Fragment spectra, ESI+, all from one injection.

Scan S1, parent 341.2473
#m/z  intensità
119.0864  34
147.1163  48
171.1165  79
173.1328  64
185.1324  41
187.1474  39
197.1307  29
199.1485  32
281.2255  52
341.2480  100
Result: Ion C23H33O2+, likely [M+H-2H2O]+ of C23H36O4; structure open. Likely class: Steroids and steroid derivatives. Confidence 0.83. tR 4.9 min.
Structure candidates for C23H36O4 [M+H-2H2O]+, most likely first: CC(CC(=O)O)C1CCC2C3C=CC4CC(O)CCC4(C)C3CC(O)C12C, p=8%; CC(CC(=O)O)C1C=CC2C3C(O)CC4CC(O)CCC4(C)C3CCC12C (in silico), p=3%; something else, p=89%
Annotated peaks: 341.2480 C23H33O2+ (precursor); 281.2255 C21H29+ (loss of C2H4O2); 199.1485 C15H19+ (loss of C8H14O2); 187.1474 C14H19+ (loss of C9H14O2); 185.1324 C14H17+ (loss of C9H16O2); 173.1328 C13H17+ (loss of C10H16O2); 171.1165 C13H15+ (loss of C10H18O2)

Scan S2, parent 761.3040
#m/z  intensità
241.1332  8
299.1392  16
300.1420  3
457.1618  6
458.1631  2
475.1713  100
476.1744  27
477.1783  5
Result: [M+H]+ of C39H44N4O12; a weak lead is C=CC1=C(C)C(=Cc2[nH]c(Cc3[nH]c(C=C4NC(=O)C(C)=C4C=C)c(C)c3CCC(=O)O)c(CCC(=O)OC3C(O)OC(C(=O)O)C(O)C3O)c2C)NC1=O or something close to it. Likely class: Tetrapyrroles and derivatives. Confidence 0.52. tR 5.6 min.
Structure candidates for C39H44N4O12 [M+H]+, most likely first: Bilirubin glucuronide, C=CC1=C(C)C(=Cc2[nH]c(Cc3[nH]c(C=C4NC(=O)C(C)=C4C=C)c(C)c3CCC(=O)O)c(CCC(=O)OC3OC(C(=O)O)C(O)C(O)C3O)c2C)NC1=O, p=22%; mono(glucosyluronic acid)bilirubin, C=CC1=C(C)C(=Cc2[nH]c(Cc3[nH]c(C=C4NC(=O)C(C)=C4C=C)c(C)c3CCC(=O)OC3OC(C(=O)O)C(O)C(O)C3O)c(CCC(=O)O)c2C)NC1=O, p=13%; C=CC1=C(C)C(=Cc2[nH]c(Cc3[nH]c(C=C4NC(=O)C(C)=C4C=C)c(C)c3CCC(=O)O)c(CCC(=O)OC3C(O)OC(C(=O)O)C(O)C3O)c2C)NC1=O, p=12%; C=CC1=C(C)C(=Cc2[nH]c(Cc3[nH]c(C=C4NC(=O)C(C)=C4C=C)c(C)c3CCC(=O)OC3C(O)C(O)OC(C(=O)O)C3O)c(CCC(=O)O)c2C)NC1=O, p=4%; C=CC1=C(C)C(=Cc2[nH]c(Cc3[nH]c(C=C4NC(=O)C(C)=C4C=C)c(C)c3CCC(=O)O)c(CCC(=O)OC3C(O)C(O)OC(C(=O)O)C3O)c2C)NC1=O, p=3%; something else, p=46%
Annotated peaks: 475.1713 C23H27N2O9+; 299.1392 C17H19N2O3+; 241.1332 C15H17N2O+

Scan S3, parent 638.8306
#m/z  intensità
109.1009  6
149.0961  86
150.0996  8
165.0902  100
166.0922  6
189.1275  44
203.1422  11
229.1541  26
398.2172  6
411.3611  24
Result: Low-mass fragments fit 149.0961 C10H13O+, 109.1009 C8H13+. tR 5.4 min.

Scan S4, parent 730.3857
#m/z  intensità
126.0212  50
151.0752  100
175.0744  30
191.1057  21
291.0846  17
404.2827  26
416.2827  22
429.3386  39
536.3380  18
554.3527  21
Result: Ion C36H60NO12S+, likely [M+H]+ of C36H59NO12S; structure open. Confidence 0.72. tR 5.9 min.
Structure candidates for C36H59NO12S [M+H]+, most likely first: Cc1c(OC2OC(C(=O)O)C(O)C(O)C2O)cc2c(c1C)OC(C)(CCCC(C)CCCC(C)CCCC(C)C(=O)NCCS(=O)(=O)O)CC2 (in silico), p=17%; something else, p=83%
Annotated peaks: 554.3527 C26H52NO11+ (loss of C10H8OS); 429.3386 C25H49O3S+; 416.2827 C22H42NO4S+; 404.2827 C21H42NO4S+; 191.1057 C12H15O2+; 175.0744 C11H11O2+; 151.0752 C9H11O2+; 126.0212 C2H8NO3S+

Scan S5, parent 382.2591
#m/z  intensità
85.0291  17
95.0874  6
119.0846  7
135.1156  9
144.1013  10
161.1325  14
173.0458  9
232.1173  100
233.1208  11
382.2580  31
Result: A weak lead: CAR 14:3;O, C21H35NO5, [M+H]+. A better scan would help confirm this. Confidence 0.54. tR 5.0 min.
Annotated peaks: 382.2580 C21H36NO5+ (precursor); 232.1173 C10H18NO5+ (loss of C11H18); 161.1325 C12H17+; 144.1013 C7H14NO2+; 119.0846 C9H11+; 85.0291 C4H5O2+

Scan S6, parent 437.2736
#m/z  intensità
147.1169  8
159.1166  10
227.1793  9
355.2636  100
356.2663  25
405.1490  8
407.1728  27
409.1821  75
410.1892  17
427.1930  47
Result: Low-mass fragments fit 159.1166 C12H15+. tR 5.2 min.

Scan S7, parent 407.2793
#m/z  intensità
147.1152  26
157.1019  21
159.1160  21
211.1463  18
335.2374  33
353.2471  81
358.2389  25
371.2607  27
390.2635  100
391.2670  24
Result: Ion C24H39O5+, likely [M+H]+ of C24H38O5; structure open. tR 5.1 min.

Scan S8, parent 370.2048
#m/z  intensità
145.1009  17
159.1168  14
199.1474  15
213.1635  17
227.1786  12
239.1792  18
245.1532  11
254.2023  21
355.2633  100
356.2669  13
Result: Low-mass fragments fit 159.1168 C12H15+, 145.1009 C11H13+. tR 5.2 min.

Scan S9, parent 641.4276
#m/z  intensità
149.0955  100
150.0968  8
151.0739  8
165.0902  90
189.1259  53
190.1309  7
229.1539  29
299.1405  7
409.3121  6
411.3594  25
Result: Low-mass fragments fit 149.0955 C10H13O+. tR 5.5 min.

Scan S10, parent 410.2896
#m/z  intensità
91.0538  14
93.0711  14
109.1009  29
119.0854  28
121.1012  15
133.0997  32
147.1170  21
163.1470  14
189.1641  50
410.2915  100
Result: Ion C23H40NO5+, likely [M+H]+ of C23H39NO5; structure open. A better scan would help confirm this. Confidence 0.76. tR 5.6 min.
Annotated peaks: 410.2915 C23H40NO5+ (precursor); 189.1641 C14H21+; 163.1470 C12H19+; 121.1012 C9H13+; 119.0854 C9H11+; 109.1009 C8H13+; 91.0538 C7H7+

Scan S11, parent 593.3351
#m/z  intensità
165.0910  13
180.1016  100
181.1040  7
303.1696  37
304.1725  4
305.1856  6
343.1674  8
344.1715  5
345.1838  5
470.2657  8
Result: [M+H]+ of C33H44N4O6; best candidate, uncertain: Urobilinogen, CCC1=C(C)C(Cc2[nH]c(Cc3[nH]c(CC4NC(=O)C(C)=C4CC)c(C)c3CCC(=O)O)c(CCC(=O)O)c2C)NC1=O. Likely class: Tetrapyrroles and derivatives. Confidence 0.64. tR 5.4 min.
Structure candidates for C33H44N4O6 [M+H]+, most likely first: Urobilinogen, CCC1=C(C)C(Cc2[nH]c(Cc3[nH]c(CC4NC(=O)C(C)=C4CC)c(C)c3CCC(=O)O)c(CCC(=O)O)c2C)NC1=O, p=64%; CCC1=C(C)C(Cc2[nH]c(Cc3[nH]c(CC4NC(=O)C(CC)=C4C)c(C)c3CCC(=O)O)c(CCC(=O)O)c2C)NC1=O, p=6%; something else, p=30%
Annotated peaks: 345.1838 C24H25O2+; 305.1856 C17H25N2O3+; 303.1696 C17H23N2O3+; 180.1016 C10H14NO2+; 165.0910 C10H13O2+

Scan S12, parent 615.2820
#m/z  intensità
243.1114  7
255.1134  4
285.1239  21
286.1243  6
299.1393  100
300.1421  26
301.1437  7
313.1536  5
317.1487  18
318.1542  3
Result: Ion formula probably C34H39N4O7+. Confidence 0.62. tR 5.5 min.
Annotated peaks: 317.1487 C17H21N2O4+; 313.1536 C18H21N2O3+; 299.1393 C17H19N2O3+; 285.1239 C16H17N2O3+; 255.1134 C15H15N2O2+

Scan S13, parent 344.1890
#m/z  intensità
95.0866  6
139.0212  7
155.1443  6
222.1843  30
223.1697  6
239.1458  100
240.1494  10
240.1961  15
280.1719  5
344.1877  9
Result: Ion formula probably C17H30NO4S+. Confidence 0.57. tR 5.1 min.
Annotated peaks: 344.1877 C17H30NO4S+ (precursor); 280.1719 C16H26NOS+ (loss of CH2O2 + H2O); 240.1961 C14H26NO2+ (loss of C3H4O2S); 239.1458 C14H23OS+ (loss of C3H7NO3); 223.1697 C14H23O2+ (loss of C3H7NO2S); 222.1843 C14H24NO+ (loss of C3H6O3S); 139.0212 C7H7OS+

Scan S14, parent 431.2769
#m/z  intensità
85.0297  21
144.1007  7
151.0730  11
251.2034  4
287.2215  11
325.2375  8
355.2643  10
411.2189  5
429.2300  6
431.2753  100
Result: Ion formula probably C24H40NaO5+. tR 5.3 min.

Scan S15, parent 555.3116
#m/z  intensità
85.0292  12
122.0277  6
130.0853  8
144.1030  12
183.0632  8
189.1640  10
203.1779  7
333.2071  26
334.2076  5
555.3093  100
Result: Unassigned. tR 5.3 min.

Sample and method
Source: Mus musculus
Acquired on: impact
Study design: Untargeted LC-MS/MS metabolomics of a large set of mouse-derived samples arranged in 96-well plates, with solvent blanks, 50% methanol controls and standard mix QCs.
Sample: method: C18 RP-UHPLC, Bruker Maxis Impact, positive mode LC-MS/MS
